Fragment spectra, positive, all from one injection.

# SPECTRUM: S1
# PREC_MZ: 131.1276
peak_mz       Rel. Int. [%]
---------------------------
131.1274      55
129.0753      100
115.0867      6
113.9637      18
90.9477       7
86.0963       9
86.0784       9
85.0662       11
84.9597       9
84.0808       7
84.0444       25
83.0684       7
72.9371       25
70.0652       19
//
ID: Small ions: 86.0963 C5H12N+, 84.0808 C5H10N+, 70.0652 C4H8N+. No formula scored well. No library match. The spectrum may be mixed. tR 153 s. Energy setting: 40.

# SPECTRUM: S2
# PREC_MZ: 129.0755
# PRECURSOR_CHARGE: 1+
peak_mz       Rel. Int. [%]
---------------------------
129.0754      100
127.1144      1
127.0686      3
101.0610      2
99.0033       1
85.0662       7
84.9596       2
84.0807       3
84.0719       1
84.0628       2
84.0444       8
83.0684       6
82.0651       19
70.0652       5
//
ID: Small ions: 84.0444 C4H6NO+. No formula scored well. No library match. tR 153 s. Energy setting: 40.

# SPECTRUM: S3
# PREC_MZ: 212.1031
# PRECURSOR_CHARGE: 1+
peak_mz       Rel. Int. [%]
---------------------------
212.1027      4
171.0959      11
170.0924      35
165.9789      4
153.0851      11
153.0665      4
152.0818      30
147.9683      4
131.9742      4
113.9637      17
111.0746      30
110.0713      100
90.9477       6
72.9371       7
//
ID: Losses from the precursor: C2H2O to 170.0924, C2H4O2 to 152.0818. Small ions: 170.0924 C7H12N3O2+, 152.0818 C7H10N3O+, 110.0713 C5H8N3+. No formula scored well. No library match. tR 153 s. Energy setting: 40.

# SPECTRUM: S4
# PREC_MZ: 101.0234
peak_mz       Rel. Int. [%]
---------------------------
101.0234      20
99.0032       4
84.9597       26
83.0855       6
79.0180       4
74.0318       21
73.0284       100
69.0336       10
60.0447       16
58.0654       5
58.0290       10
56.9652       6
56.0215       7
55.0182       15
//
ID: Losses from the precursor: CO to 73.0284, CH2O2 to 55.0182. Small ions: 73.0284 C3H5O2+, 69.0336 C4H5O+, 55.0182 C3H3O+. No formula scored well. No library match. tR 154 s. Energy setting: 40.

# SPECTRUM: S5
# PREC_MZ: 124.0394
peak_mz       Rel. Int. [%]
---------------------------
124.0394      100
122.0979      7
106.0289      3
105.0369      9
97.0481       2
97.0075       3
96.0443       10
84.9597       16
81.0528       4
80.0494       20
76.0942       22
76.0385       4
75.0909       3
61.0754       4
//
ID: Losses from the precursor: CO to 96.0443, CO2 to 80.0494. Small ions: 96.0443 C5H6NO+, 80.0494 C5H6N+. No formula scored well. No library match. The spectrum may be mixed. tR 154 s. Energy setting: 40.

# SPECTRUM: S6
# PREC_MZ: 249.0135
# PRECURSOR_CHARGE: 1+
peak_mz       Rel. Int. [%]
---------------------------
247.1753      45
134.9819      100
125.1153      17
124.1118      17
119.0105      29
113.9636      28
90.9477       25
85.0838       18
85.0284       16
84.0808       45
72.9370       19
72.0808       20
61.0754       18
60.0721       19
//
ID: Small ions: 85.0284 C4H5O2+. No formula scored well. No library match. tR 154 s. Energy setting: 40.

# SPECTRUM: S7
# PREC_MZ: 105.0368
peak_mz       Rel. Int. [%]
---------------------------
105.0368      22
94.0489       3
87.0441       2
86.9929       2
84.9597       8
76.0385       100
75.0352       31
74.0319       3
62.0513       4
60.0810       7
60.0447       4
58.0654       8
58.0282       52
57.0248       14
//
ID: No formula scored well. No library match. tR 154 s. Energy setting: 40.

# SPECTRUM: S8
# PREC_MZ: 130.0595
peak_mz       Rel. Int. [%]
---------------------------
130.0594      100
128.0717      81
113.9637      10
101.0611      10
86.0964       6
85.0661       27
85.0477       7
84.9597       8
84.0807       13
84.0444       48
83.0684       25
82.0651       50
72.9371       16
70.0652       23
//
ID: Small ions: 84.0444 C4H6NO+. No formula scored well. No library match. The spectrum may be mixed. tR 155 s. Energy setting: 40.

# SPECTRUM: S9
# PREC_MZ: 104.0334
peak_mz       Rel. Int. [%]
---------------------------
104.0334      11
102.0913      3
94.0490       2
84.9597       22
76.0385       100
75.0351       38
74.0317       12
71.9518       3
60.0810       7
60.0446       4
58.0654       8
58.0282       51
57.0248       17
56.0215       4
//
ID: Losses from the precursor: CO to 76.0385, CH2O2 to 58.0282. No formula scored well. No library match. tR 155 s. Energy setting: 40.

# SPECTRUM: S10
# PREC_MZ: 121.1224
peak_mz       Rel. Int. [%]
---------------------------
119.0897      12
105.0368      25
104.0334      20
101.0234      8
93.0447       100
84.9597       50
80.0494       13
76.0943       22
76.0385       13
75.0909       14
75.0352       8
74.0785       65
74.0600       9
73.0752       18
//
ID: No formula scored well. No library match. The spectrum may be mixed. tR 155 s. Energy setting: 40.

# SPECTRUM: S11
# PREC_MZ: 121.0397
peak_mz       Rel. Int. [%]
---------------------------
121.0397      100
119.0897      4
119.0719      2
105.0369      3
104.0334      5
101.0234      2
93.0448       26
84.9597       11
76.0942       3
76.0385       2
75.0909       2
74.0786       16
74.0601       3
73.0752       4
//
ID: Ion formula probably C6H5N2O+. tR 155 s. Energy setting: 40.

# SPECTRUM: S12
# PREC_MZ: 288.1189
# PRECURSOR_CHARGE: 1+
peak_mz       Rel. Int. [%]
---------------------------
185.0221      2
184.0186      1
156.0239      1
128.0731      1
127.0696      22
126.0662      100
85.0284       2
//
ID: Losses from the precursor: C6H10O5 to 126.0662. Small ions: 126.0662 C5H8N3O+. No formula scored well. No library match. tR 156 s. Energy setting: 40.

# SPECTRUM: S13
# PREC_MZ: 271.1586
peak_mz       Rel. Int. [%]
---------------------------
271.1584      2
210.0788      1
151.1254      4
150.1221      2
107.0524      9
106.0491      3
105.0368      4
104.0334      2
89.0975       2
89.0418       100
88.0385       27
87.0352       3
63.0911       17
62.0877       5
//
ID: No formula scored well. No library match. tR 156 s. Energy setting: 40.

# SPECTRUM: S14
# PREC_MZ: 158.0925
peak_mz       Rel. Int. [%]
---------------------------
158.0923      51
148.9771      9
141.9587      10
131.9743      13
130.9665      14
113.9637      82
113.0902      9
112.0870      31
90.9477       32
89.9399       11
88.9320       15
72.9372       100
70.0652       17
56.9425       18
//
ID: Losses from the precursor: CH2O2 to 112.0870. Small ions: 112.0870 C5H10N3+, 70.0652 C4H8N+. No formula scored well. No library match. tR 156 s. Energy setting: 40.

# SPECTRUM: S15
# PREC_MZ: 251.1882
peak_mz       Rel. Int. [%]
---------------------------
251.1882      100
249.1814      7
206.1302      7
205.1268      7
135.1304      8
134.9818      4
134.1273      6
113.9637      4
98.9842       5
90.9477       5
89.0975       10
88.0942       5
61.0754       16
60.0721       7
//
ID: Losses from the precursor: C2H7N to 206.1302. No formula scored well. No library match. tR 156 s. Energy setting: 40.

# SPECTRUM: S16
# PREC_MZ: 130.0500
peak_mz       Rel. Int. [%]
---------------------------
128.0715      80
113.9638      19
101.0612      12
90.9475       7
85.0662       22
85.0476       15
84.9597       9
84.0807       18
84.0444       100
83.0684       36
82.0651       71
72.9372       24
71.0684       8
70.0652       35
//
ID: Losses from the precursor: CH2O2 to 84.0444. Small ions: 84.0444 C4H6NO+, 82.0651 C5H8N+, 70.0652 C4H8N+. No formula scored well. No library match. The spectrum may be mixed. tR 156 s. Energy setting: 40.

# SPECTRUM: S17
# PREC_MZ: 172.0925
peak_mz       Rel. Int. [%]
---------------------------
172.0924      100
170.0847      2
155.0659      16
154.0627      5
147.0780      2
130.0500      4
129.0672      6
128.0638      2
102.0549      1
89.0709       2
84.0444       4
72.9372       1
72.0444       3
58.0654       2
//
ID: Losses from the precursor: NH3 to 155.0659. Small ions: 58.0654 C3H8N+. No formula scored well. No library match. tR 157 s. Energy setting: 40.

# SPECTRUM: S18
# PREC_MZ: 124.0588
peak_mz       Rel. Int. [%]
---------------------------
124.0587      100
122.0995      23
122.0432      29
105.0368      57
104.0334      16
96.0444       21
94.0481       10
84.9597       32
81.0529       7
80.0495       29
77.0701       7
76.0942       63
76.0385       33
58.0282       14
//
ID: No formula scored well. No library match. The spectrum may be mixed. tR 157 s. Energy setting: 40.

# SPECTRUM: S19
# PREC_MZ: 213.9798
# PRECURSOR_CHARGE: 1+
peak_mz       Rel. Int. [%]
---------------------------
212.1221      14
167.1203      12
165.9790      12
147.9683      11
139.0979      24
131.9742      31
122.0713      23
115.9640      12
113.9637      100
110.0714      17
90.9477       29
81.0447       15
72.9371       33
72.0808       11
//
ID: No formula scored well. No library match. tR 157 s. Energy setting: 40.

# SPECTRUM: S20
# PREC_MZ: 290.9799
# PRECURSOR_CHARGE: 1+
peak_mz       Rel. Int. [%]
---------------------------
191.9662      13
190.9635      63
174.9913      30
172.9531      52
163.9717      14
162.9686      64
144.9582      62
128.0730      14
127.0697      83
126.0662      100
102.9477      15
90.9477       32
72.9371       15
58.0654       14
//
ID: Reads as inorganic or metal-containing ion. tR 157 s. Energy setting: 40.

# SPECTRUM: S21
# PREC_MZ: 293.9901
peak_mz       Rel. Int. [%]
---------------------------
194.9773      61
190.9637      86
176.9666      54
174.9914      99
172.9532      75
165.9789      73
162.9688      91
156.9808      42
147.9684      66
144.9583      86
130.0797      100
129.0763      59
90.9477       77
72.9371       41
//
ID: Reads as inorganic or metal-containing ion. tR 158 s. Energy setting: 40.

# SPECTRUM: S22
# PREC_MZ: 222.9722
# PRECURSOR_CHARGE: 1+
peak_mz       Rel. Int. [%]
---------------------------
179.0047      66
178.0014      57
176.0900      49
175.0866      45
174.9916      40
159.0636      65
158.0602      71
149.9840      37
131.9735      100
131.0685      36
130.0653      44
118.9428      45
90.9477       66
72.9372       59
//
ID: No formula scored well. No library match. tR 158 s. Energy setting: 40.

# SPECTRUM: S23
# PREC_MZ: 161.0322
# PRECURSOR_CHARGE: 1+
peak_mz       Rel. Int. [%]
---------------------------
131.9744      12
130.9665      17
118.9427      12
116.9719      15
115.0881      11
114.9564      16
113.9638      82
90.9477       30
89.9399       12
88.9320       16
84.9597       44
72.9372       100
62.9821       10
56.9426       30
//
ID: Ion formula C6H6N2NaO2+; adduct and structure open. Another ion of the same compound would help confirm this. Some main peaks are unassigned, so the spectrum may be mixed. tR 158 s. Energy setting: 40.

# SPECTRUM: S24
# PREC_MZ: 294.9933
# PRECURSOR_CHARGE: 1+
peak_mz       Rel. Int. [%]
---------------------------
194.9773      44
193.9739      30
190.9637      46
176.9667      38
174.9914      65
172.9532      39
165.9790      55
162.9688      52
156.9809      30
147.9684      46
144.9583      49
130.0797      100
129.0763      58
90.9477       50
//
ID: Reads as inorganic or metal-containing ion. tR 158 s. Energy setting: 40.

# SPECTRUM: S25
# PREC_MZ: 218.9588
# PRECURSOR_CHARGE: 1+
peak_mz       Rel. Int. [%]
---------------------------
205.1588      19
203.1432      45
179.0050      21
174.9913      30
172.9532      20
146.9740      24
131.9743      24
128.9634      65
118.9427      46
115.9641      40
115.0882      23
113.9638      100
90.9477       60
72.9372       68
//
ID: Reads as inorganic or metal-containing ion. tR 158 s. Energy setting: 40.

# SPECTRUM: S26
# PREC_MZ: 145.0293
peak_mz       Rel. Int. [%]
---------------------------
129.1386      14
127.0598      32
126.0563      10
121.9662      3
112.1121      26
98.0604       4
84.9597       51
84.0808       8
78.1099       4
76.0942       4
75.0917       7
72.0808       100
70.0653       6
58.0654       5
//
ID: Ion formula probably C4H10NaO2S+. Another ion of the same compound would help confirm this. Some main peaks are unassigned, so the spectrum may be mixed. tR 159 s. Energy setting: 40.

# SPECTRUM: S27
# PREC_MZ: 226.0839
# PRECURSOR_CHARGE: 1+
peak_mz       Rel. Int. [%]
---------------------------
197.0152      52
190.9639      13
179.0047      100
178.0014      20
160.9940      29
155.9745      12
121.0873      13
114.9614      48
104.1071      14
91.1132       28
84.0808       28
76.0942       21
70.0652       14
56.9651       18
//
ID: Small ions: 104.1071 C5H14NO+, 84.0808 C5H10N+, 70.0652 C4H8N+. No formula scored well. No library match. tR 159 s. Energy setting: 40.

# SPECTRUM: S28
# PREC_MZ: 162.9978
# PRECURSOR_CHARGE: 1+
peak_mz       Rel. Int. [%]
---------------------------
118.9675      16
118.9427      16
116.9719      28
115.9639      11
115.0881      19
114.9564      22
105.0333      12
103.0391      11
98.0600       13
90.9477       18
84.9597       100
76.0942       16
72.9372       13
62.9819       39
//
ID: No formula scored well. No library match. tR 159 s. Energy setting: 40.

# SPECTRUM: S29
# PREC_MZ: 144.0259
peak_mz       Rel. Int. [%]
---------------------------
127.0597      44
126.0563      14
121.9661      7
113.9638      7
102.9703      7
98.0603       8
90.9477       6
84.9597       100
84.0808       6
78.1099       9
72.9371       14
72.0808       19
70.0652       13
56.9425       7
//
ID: No formula scored well. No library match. The spectrum may be mixed. tR 159 s. Energy setting: 40.

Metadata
Organism: Caenorhabditis elegans
Treatment: heat shock
Extract: Unfractionated
Method: positive mode
Study: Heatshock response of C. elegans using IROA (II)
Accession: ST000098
